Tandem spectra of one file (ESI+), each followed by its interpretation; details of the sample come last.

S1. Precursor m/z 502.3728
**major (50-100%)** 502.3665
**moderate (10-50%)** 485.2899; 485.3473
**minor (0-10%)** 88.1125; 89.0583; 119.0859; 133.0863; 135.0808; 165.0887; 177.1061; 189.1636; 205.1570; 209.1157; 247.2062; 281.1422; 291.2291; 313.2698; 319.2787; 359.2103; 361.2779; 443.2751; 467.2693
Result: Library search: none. No confident formula. Precursor loses NH3 to 485.3473. Low-mass fragments fit 135.0808 C9H11O+, 133.0863 C6H13O3+, 119.0859 C9H11+, 88.1125 C5H14N+. Retention time: 89 s.

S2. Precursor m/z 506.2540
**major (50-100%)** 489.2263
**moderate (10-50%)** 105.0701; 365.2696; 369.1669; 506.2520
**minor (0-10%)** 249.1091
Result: Best ion formula, uncertain: C30H36NO6+. Estimated probability 0.57. Retention time: 90 s.
Fragment ions: m/z 105.0701 C8H9+; m/z 489.2263 C30H33O6+; m/z 506.2520 precursor

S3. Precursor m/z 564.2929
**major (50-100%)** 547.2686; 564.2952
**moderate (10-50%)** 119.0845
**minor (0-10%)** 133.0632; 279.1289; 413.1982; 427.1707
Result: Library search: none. No confident formula. Retention time: 92 s.

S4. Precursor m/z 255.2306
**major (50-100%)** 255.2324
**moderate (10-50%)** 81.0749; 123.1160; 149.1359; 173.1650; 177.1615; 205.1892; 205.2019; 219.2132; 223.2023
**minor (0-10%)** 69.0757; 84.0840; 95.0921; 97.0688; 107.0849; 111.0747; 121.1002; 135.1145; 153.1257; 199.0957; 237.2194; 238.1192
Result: Ion formula C16H31O2+; adduct and structure open. This scan alone may not settle the call. Retention time: 93 s.

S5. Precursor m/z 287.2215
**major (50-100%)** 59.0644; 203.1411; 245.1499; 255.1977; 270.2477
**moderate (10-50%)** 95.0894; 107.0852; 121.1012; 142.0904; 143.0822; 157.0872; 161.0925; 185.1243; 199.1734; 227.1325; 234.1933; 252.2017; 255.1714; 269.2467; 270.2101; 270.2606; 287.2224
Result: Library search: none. No confident formula. Retention time: 94 s.

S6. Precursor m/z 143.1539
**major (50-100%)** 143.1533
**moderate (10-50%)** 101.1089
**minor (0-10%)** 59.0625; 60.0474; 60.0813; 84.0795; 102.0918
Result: Best ion formula, uncertain: C8H19N2+. The call may need more than this one scan. Retention time: 96 s.

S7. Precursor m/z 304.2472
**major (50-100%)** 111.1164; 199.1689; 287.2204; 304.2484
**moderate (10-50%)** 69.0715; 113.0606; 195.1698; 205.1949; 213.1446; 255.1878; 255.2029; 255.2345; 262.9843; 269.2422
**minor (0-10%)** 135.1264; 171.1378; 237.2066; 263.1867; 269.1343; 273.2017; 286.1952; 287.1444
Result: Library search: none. Candidate ion formulas, none certain: C16H34NO4+ 0.61. Top candidate: [M+NH4]+ of C16H30O4. If C16H34NO4+: assigned ions: 287.2204 C16H31O4+, 205.1949 C15H25+, 199.1689 C12H23O2+, 171.1378 C10H19O2+, 113.0606 C6H9O2+, 111.1164 C8H15+. Precursor loses NH3 to 287.2204. Retention time: 96 s.

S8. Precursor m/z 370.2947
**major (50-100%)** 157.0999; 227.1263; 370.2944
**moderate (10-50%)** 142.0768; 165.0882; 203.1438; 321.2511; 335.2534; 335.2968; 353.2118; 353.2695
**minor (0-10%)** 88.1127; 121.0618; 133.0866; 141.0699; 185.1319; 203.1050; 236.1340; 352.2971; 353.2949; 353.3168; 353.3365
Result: Best ion formula, uncertain: C21H40NO4+. This scan alone may not settle the call. Retention time: 96 s.

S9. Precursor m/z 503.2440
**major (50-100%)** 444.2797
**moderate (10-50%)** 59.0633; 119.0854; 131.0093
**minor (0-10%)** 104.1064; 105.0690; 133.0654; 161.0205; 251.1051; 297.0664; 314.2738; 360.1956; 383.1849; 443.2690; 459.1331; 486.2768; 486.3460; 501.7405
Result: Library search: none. No confident formula. Low-mass fragments fit 119.0854 C9H11+, 105.0690 C8H9+, 104.1064 C5H14NO+. Retention time: 97 s.

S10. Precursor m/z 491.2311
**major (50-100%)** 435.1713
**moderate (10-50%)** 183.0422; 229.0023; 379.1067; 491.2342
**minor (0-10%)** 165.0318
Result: Best ion formula, uncertain: C23H41O7P2+. Class: Benzene and substituted derivatives. Estimated probability 0.59. Retention time: 104 s.
Fragment ions: m/z 165.0318 C5H10O4P+; m/z 229.0023 C5H11O6P2+; m/z 379.1067 C15H25O7P2+; m/z 435.1713 C19H33O7P2+; m/z 491.2342 precursor

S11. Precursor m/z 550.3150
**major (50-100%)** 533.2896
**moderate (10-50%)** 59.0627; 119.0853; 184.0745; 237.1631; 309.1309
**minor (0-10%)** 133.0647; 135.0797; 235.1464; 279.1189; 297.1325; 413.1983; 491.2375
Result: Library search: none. No confident formula. Precursor loses NH3 to 533.2896. Low-mass fragments fit 119.0853 C9H11+. Retention time: 107 s.

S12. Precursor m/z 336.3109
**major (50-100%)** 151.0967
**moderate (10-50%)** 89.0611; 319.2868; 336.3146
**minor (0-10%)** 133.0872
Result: [M+NH4]+ of C18H38O4; probably Triethylene Glycol Monododecyl Ether, CCCCCCCCCCCCOCCOCCOCCO or a near isomer. Class: Organooxygen compounds. This scan alone may not settle the call. Estimated probability 0.74. Retention time: 109 s.
Fragment ions: m/z 151.0967 C6H15O4+; m/z 336.3146 precursor
Candidates for C18H38O4 [M+NH4]+, with the chance of each: 74% Triethylene Glycol Monododecyl Ether, CCCCCCCCCCCCOCCOCCOCCO; 3% 2-[2-[2-(10-methylundecoxy)ethoxy]ethoxy]ethanol, CC(C)CCCCCCCCCOCCOCCOCCO; 23% other

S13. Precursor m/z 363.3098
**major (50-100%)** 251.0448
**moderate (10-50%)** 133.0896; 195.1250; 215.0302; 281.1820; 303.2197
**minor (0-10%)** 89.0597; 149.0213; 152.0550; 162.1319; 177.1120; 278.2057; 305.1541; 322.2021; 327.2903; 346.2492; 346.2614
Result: Best ion formula, uncertain: C20H43O5+. Retention time: 109 s.

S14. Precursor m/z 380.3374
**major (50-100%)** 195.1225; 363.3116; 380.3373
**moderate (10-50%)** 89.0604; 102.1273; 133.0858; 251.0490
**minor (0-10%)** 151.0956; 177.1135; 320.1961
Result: [M+NH4]+ of C20H42O5; probably 3,6,9,12-Tetraoxatetracosan-1-ol, CCCCCCCCCCCCOCCOCCOCCOCCO or a near isomer. Class: Organooxygen compounds. Estimated probability 0.79. Retention time: 109 s.
Fragment ions: m/z 195.1225 C8H19O5+; m/z 363.3116 C20H43O5+; m/z 380.3373 precursor
Candidates for C20H42O5 [M+NH4]+, with the chance of each: 79% 3,6,9,12-Tetraoxatetracosan-1-ol, CCCCCCCCCCCCOCCOCCOCCOCCO; 4% 2-[2-[2-[2-(3-methylundecoxy)ethoxy]ethoxy]ethoxy]ethanol, CCCCCCCCC(C)CCOCCOCCOCCOCCO; 17% other

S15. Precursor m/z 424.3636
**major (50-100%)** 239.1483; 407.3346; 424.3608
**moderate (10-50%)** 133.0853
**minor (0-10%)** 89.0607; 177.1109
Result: [M+NH4]+ of C22H46O6; probably Laureth-5, CCCCCCCCCCCCOCCOCCOCCOCCOCCO or a near isomer. Class: Organooxygen compounds. Estimated probability 0.78. Retention time: 110 s.
Fragment ions: m/z 239.1483 C10H23O6+; m/z 407.3346 C22H47O6+; m/z 424.3608 precursor
Candidates for C22H46O6 [M+NH4]+, with the chance of each: 78% Laureth-5, CCCCCCCCCCCCOCCOCCOCCOCCOCCO; 4% CCCCCCCCCCC(C)OCCOCCOCCOCCOCCO; 18% other

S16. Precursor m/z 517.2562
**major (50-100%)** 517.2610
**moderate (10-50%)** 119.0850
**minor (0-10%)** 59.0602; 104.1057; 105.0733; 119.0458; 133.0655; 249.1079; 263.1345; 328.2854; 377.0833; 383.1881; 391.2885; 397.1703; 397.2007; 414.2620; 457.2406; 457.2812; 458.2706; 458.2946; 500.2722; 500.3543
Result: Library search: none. No confident formula. Low-mass fragments fit 119.0850 C9H11+, 59.0602 C2H7N2+. Retention time: 114 s.

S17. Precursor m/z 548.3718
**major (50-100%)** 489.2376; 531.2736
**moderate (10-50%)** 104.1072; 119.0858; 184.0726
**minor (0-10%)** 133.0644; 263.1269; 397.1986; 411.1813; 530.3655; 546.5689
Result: Ion formula C28H55NO7P+; adduct and structure open. Retention time: 115 s.

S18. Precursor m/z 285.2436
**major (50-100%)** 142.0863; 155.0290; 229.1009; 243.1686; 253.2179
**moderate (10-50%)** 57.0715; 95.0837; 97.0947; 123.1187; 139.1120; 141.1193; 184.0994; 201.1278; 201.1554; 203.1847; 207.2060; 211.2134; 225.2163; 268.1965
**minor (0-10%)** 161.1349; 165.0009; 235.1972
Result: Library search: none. No confident formula. Precursor loses CH4O to 253.2179. Low-mass fragments fit 139.1120 C9H15O+. Retention time: 116 s.

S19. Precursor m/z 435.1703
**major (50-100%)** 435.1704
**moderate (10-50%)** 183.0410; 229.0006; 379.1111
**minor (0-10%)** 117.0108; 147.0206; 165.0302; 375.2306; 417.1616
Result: Best ion formula, uncertain: C19H33O7P2+. This scan alone may not settle the call. Retention time: 117 s.

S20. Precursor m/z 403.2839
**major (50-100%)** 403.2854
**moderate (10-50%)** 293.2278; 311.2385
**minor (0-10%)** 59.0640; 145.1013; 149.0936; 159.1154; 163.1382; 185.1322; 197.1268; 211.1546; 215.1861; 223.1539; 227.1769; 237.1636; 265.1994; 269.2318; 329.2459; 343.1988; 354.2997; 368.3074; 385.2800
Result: Best ion formula, uncertain: C25H39O4+. Retention time: 121 s.

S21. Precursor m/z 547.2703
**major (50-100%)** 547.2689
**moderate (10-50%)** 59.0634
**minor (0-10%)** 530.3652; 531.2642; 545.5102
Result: Best ion formula, uncertain: C25H45N2O7P2+. Another ion of the same compound would help confirm this. Retention time: 125 s.

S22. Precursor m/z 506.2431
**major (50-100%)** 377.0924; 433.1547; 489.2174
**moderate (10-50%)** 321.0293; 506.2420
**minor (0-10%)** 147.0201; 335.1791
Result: C23H42NO7P2+; most likely C23H38O7P2 as [M+NH4]+. No structure assigned. Estimated probability 0.81. Retention time: 127 s.
Fragment ions: m/z 147.0201 C5H8O3P+; m/z 321.0293 C11H15O7P2+; m/z 377.0924 C15H23O7P2+; m/z 433.1547 C19H31O7P2+; m/z 489.2174 C23H39O7P2+; m/z 506.2420 precursor
Candidates for C23H38O7P2 [M+NH4]+, with the chance of each: 18% CC(C)(C)c1cc(C(C)(C)C)c(OP2OCC3(CO2)COP(=O)(O)OC3)c(C(C)(C)C)c1 (in silico); 82% other

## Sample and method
Species: Mus musculus
Material: tibialis anterior skeletal muscle
Method: positive mode
Genotype: wild type
Study: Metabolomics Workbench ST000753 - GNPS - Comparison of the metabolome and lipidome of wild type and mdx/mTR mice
Tags: Metabolomics Workbench, ST000753, MS analysis
Accession: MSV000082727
